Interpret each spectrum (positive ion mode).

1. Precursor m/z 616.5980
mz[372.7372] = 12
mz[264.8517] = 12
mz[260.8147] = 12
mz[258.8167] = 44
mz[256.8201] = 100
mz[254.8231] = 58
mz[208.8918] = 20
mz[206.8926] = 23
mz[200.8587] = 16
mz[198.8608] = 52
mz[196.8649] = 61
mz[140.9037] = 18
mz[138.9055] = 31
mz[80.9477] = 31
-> Reads as inorganic or metal-containing ion. It comes off at 16 s.

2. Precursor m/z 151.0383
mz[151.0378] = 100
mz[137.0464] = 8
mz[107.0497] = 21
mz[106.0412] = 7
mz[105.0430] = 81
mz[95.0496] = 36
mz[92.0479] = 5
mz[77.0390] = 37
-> The ion is C8H7O3+. May be an in-source fragment. It comes off at 35 s.

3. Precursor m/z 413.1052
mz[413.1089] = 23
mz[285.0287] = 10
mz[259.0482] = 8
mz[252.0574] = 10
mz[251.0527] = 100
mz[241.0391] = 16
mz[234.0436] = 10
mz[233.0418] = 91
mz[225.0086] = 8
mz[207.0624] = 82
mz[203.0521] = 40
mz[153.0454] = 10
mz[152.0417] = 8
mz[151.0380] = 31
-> Mass differences fit C6H10O5 to 251.0527, C6H12O6 to 233.0418. Likely formula C16H22O11 ([M+Na]+, ion C16H22NaO11+). This ion alone may not settle the call. It comes off at 36 s.

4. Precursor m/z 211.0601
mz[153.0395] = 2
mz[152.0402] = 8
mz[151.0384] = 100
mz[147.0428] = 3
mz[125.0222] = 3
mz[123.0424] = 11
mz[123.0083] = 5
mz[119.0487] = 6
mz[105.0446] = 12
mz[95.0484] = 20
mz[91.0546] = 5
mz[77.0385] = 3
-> Mass differences fit C2H4O2 to 151.0384. Fragments: 151.0384 C8H7O3+, 95.0484 C6H7O+. Ion formula probably C10H11O5+. It comes off at 137 s.

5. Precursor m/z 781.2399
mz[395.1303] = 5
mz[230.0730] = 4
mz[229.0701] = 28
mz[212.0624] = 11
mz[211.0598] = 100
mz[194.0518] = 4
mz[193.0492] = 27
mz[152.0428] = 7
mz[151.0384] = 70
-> Peaks explained: 229.0701 C10H13O6+, 211.0598 C10H11O5+, 151.0384 C8H7O3+. Ion formula probably C32H45O22+. It comes off at 150 s.
Ranked candidates for C16H22O11 [2M+H]+: 14% Secologanoside 7-methyl ester, C=CC1C(OC2OC(CO)C(O)C(O)C2O)OC=C(C(=O)O)C1CC(=O)O | 86% none of these

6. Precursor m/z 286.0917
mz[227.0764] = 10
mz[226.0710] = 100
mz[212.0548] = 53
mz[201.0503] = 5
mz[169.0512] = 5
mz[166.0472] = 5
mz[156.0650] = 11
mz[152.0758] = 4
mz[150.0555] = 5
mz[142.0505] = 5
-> Mass differences fit C2H4O2 to 226.0710. Ranked ion formulas (unconfirmed): C12H16NO7+, score 0.84. The first would be C12H15NO7 as [M+H]+. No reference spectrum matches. It comes off at 182 s.

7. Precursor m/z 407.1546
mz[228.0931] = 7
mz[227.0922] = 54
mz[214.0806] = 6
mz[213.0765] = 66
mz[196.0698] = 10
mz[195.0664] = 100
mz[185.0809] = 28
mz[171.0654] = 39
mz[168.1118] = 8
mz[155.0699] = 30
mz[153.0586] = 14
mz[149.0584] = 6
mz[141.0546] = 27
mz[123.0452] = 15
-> Mass differences fit C6H12O6 to 227.0922. Likely formula C17H26O11 ([M+H]+, ion C17H27O11+). It comes off at 204 s.

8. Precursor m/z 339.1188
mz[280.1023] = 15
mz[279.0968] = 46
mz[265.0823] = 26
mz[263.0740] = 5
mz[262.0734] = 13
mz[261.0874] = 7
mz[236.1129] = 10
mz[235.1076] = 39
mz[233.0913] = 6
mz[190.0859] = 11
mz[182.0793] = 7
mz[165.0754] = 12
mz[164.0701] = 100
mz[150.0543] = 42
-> Mass differences fit C2H4O2 to 279.0968. Likely formula C15H18N2O7 ([M+H]+, ion C15H19N2O7+). It comes off at 209 s.

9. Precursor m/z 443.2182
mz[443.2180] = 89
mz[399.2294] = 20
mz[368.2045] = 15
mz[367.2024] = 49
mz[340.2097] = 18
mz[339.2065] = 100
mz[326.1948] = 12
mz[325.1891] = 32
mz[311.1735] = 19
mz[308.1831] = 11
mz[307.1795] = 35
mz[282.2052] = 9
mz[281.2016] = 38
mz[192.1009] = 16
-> Mass differences fit C5H8O4 to 311.1735. Ion formula probably C24H31N2O6+. It comes off at 210 s.

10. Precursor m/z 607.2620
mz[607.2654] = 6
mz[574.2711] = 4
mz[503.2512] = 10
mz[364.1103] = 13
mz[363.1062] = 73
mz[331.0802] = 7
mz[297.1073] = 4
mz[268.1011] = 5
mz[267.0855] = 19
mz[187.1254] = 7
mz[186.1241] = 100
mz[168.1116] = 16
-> Ranked ion formulas (unconfirmed): C31H40N2NaO9+, score 0.15. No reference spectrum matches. It comes off at 214 s.

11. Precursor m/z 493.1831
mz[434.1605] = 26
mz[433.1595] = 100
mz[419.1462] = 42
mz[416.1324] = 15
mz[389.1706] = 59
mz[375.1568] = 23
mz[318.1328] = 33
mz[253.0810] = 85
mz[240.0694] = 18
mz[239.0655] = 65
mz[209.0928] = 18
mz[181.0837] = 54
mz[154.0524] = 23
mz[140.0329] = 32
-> Mass differences fit C2H4O2 to 433.1595. Ion formula probably C26H30NaO8+. This ion alone may not settle the call. It comes off at 218 s.

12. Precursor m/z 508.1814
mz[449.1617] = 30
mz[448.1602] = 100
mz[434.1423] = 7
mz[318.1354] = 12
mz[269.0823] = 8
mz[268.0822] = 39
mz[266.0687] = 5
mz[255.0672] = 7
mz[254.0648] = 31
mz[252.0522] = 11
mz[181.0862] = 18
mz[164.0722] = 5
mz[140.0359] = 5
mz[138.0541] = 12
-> Mass differences fit C2H4O2 to 448.1602. Likely formula C24H29NO11 ([M+H]+, ion C24H30NO11+). Likely class: Quinolines and derivatives. A better scan would help confirm this. It comes off at 229 s.
Ranked candidates for C24H29NO11 [M+H]+: 7% COc1c2c(nc3ccccc13)OC(C(C)(C)OC1OC(COC(=O)CC(=O)O)C(O)C(O)C1O)C2 (in silico) | 5% COc1c2c(nc3ccccc13)OC(C)(C)C(OC1OC(COC(=O)CC(=O)O)C(O)C(O)C1O)C2 (in silico) | 88% none of these

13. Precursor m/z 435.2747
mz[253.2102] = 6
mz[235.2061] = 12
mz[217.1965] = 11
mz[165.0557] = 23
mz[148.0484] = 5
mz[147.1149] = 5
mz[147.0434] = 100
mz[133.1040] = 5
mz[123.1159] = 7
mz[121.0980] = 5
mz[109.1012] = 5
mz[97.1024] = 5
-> Ion formula probably C25H39O6+. This ion alone may not settle the call. It comes off at 388 s.

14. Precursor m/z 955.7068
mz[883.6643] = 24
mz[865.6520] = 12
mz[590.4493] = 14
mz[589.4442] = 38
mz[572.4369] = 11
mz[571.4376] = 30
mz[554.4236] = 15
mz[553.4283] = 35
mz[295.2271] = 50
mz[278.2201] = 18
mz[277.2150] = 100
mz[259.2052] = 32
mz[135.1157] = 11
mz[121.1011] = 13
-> Small ions: 135.1157 C10H15+, 121.1011 C9H13+. No confident formula. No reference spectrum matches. It comes off at 460 s.

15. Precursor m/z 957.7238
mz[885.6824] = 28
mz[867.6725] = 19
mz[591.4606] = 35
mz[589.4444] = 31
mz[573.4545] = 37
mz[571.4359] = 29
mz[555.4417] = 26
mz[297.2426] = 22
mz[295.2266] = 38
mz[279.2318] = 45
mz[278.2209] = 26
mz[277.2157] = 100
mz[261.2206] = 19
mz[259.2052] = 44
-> No confident formula. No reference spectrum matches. It comes off at 469 s.

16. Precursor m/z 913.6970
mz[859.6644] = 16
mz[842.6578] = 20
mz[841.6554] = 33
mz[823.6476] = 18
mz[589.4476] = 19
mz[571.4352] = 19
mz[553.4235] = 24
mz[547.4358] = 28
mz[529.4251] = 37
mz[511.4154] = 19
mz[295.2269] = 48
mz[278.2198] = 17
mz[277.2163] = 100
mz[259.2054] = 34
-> Mass differences fit 3 H2O to 859.6644. No confident formula. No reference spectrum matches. It comes off at 480 s.

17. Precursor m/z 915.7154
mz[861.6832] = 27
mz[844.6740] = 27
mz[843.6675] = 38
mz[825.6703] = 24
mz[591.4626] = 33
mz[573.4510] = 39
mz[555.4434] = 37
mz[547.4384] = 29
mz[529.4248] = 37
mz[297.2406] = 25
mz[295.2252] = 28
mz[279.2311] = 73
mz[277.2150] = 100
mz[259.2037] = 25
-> Mass differences fit 3 H2O to 861.6832. No confident formula. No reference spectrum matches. It comes off at 488 s.

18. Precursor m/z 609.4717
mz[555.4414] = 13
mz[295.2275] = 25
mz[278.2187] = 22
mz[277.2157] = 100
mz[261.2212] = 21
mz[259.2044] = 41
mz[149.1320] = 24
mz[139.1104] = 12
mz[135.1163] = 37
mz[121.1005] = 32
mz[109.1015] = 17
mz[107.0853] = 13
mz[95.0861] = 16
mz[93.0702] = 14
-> Small ions: 149.1320 C11H17+, 135.1163 C10H15+, 121.1005 C9H13+, 109.1015 C8H13+, 95.0861 C7H11+. No confident formula. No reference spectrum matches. It comes off at 489 s.

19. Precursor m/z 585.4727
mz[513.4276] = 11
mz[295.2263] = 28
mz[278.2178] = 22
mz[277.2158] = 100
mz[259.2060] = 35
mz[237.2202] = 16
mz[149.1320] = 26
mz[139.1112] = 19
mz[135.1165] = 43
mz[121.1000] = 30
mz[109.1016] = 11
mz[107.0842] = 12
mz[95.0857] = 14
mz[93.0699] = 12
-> Small ions: 149.1320 C11H17+, 135.1165 C10H15+, 109.1016 C8H13+, 95.0857 C7H11+, 93.0699 C7H9+. Ranked ion formulas (unconfirmed): C34H65O7+, score 0.72. The first would be C34H64O7 as [M+H]+. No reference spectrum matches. It comes off at 499 s.

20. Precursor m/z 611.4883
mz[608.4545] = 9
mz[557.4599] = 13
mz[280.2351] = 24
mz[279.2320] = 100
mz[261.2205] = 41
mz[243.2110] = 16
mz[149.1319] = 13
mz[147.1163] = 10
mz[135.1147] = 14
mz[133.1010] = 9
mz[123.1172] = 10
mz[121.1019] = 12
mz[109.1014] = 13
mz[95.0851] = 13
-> Small ions: 149.1319 C11H17+, 123.1172 C9H15+, 121.1019 C9H13+, 109.1014 C8H13+, 95.0851 C7H11+. No confident formula. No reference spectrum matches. It comes off at 501 s.

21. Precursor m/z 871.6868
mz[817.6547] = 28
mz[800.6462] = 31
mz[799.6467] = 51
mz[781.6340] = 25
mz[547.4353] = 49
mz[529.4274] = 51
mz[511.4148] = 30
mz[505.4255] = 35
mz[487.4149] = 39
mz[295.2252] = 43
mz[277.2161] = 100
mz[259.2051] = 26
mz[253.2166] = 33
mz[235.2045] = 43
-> Mass differences fit 3 H2O to 817.6547. No confident formula. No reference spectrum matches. It comes off at 506 s.

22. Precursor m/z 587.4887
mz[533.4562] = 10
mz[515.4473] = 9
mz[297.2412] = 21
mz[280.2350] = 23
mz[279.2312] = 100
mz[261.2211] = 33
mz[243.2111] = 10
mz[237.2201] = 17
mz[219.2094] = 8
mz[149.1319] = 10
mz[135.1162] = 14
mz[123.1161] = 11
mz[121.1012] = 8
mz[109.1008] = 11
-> Mass differences fit 3 H2O to 533.4562. Likely formula C34H66O7 ([M+H]+, ion C34H67O7+). It comes off at 511 s.

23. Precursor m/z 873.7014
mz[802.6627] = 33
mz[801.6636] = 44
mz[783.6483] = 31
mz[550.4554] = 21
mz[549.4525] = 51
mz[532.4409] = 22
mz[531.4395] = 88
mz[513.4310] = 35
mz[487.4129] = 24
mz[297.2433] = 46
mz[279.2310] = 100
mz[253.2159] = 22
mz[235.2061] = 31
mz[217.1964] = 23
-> No confident formula. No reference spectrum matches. It comes off at 513 s.

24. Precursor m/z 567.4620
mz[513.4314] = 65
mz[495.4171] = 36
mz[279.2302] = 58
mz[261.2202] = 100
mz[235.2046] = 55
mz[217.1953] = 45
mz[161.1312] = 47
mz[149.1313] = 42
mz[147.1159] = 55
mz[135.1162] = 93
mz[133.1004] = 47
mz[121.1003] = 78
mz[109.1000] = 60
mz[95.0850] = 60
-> Mass differences fit 3 H2O to 513.4314. Small ions: 147.1159 C11H15+, 135.1162 C10H15+, 133.1004 C10H13+, 121.1003 C9H13+, 95.0850 C7H11+. Ranked ion formulas (unconfirmed): C34H63O6+, score 0.76. The first would be C34H62O6 as [M+H]+. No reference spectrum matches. It comes off at 517 s.

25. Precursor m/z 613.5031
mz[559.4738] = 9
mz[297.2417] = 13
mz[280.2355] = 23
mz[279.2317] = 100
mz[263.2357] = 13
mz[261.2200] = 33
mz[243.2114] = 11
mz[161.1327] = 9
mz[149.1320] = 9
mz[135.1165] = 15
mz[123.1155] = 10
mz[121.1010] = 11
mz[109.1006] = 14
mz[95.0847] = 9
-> Small ions: 149.1320 C11H17+, 135.1165 C10H15+, 121.1010 C9H13+, 109.1006 C8H13+, 95.0847 C7H11+. Ranked ion formulas (unconfirmed): C36H69O7+, score 0.67. The first would be C36H68O7 as [M+H]+. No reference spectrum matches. It comes off at 521 s.

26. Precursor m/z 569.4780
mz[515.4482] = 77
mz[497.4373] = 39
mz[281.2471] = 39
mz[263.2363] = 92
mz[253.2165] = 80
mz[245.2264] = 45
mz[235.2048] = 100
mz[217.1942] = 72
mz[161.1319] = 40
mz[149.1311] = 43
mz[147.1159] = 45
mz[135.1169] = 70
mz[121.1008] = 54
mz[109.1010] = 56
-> Ranked ion formulas (unconfirmed): C34H65O6+, score 0.79. The first would be C34H64O6 as [M+H]+. Assuming C34H65O6+: peaks explained: 263.2363 C18H31O+, 253.2165 C16H29O2+, 235.2048 C16H27O+, 217.1942 C16H25+, 135.1169 C10H15+, 109.1010 C8H13+. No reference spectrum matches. It comes off at 536 s.

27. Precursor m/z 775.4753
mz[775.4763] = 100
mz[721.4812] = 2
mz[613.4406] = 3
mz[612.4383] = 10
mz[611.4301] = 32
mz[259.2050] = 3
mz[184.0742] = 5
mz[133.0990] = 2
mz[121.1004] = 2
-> Ion formula probably C45H68NaO9+. It comes off at 547 s.

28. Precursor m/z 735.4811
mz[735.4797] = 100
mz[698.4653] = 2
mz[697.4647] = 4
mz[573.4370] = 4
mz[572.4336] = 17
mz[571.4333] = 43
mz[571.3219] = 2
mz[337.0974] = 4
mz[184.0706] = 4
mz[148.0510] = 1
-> Ranked ion formulas (unconfirmed): C43H68NaO8+, score 0.14. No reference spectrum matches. It comes off at 550 s.

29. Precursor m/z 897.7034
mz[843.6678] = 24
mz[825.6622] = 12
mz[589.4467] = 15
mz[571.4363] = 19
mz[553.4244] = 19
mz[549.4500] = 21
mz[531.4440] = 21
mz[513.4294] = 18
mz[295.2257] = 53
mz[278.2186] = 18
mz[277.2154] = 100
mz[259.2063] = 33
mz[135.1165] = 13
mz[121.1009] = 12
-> Mass differences fit 3 H2O to 843.6678. Small ions: 135.1165 C10H15+, 121.1009 C9H13+. No confident formula. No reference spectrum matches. It comes off at 551 s.

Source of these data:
Source given for the study: food metagenome
Instrument: maXis
Study design: A broad survey of food and beverage samples (plant, animal, fungal, complex foods and drinks) profiled by untargeted LC-MS/MS after a standard ethanol extraction. The design is a reference catalogue of many food types rather than a controlled intervention.
Food category: food_source_plant
Material: Olives_green
Extract: ethanol-water (19:1)
Method: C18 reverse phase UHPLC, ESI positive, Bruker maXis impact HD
Setting: solid material, frozen
Title: GFOP - Food - Beverage - Data set 1
